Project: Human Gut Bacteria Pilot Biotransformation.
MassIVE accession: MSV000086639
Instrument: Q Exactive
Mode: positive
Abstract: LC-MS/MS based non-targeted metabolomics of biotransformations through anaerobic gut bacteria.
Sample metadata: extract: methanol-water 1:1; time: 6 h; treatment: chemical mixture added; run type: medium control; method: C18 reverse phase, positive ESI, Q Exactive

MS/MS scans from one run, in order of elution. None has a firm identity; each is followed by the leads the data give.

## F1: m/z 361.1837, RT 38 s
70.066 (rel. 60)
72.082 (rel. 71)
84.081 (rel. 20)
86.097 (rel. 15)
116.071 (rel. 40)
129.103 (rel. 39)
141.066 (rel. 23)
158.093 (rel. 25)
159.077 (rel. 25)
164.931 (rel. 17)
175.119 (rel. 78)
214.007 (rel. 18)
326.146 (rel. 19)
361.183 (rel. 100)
Ion formula probably C13H25N6O6+. The call may need more than this one scan. Confidence 0.64.
Peak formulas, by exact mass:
70.066 C4H8N+
72.082 C4H10N+
84.081 C5H10N+
86.097 C5H12N+
116.071 C5H10NO2+
129.103 C6H13N2O+
141.066 C6H9N2O2+
158.093 C6H12N3O2+
159.077 C6H11N2O3+
175.119 C6H15N4O2+
326.146 C13H20N5O5+
361.183 precursor

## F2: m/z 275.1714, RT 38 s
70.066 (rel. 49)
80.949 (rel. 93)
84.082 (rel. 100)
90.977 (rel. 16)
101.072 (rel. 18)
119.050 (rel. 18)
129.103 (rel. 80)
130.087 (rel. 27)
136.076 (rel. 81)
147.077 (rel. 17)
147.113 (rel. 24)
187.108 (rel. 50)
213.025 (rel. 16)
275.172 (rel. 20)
Fragments with one fitting formula: 147.113 C6H15N2O2+, 147.077 C5H11N2O3+, 136.076 C8H10NO+, 130.087 C6H12NO2+, 129.103 C6H13N2O+, 101.072 C4H9N2O+, 84.082 C5H10N+, 70.066 C4H8N+. Commonly read as 136.076 (tyrosine immonium), 84.082 (lysine or pipecolate immonium), 70.066 (proline immonium), though other structures fit.

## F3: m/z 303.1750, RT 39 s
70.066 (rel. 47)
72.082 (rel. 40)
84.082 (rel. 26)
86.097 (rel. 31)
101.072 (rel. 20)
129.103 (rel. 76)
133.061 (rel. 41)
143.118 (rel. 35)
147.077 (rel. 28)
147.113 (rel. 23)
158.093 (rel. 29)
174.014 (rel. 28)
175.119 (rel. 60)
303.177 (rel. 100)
Fragments with one fitting formula: 147.113 C6H15N2O2+, 147.077 C5H11N2O3+, 143.118 C7H15N2O+, 129.103 C6H13N2O+, 101.072 C4H9N2O+, 86.097 C5H12N+, 84.082 C5H10N+, 72.082 C4H10N+, 70.066 C4H8N+. Commonly read as 86.097 (leucine or isoleucine immonium), 84.082 (lysine or pipecolate immonium), 70.066 (proline immonium), though other structures fit.
